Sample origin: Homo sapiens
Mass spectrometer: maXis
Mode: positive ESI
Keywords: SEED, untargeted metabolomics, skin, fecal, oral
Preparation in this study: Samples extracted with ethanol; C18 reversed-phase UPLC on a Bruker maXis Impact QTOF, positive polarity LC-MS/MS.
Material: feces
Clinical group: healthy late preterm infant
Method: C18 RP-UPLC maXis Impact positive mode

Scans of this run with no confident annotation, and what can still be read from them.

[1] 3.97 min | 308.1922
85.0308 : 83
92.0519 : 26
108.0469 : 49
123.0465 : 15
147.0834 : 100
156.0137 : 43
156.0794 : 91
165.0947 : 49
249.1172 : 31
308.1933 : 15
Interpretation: Neutral losses: C3H9N to 249.1172.

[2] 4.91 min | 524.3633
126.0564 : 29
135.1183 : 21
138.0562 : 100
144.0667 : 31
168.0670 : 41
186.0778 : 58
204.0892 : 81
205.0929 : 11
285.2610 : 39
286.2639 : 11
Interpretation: Likely formula C29H49NO7 ([M+H]+, ion C29H50NO7+). A better scan would help confirm this.
Peaks:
  285.2610: C21H33+
  204.0892: C8H14NO5+
  186.0778: C8H12NO4+
  168.0670: C8H10NO3+
  144.0667: C6H10NO3+
  138.0562: C7H8NO2+
  135.1183: C10H15+
  126.0564: C6H8NO2+
Candidates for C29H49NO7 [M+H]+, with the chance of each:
  0.06 CC(=O)NC1C(OC(C)C2CCC3C4CCC5CC(O)CCC5(C)C4CCC23C)OC(CO)C(O)C1O (in silico)
  0.06 CC(=O)NC1C(OC2CCC3(C)C(CCC4C3CCC3(C)C(C(C)O)CCC43)C2)OC(CO)C(O)C1O (in silico)
  0.88 other

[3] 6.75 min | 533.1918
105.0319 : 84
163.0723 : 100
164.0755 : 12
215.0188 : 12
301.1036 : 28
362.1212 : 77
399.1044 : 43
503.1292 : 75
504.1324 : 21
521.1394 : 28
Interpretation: Tentative formulas, best first: C27H30N2NaO8+ (score 0.08, explains 68%).

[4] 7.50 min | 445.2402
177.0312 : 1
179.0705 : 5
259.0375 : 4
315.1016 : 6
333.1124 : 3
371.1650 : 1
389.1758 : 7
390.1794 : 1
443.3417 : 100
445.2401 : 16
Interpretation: Tentative composition C20H39NaO7P+. Some main peaks are unassigned, so the spectrum may be mixed.
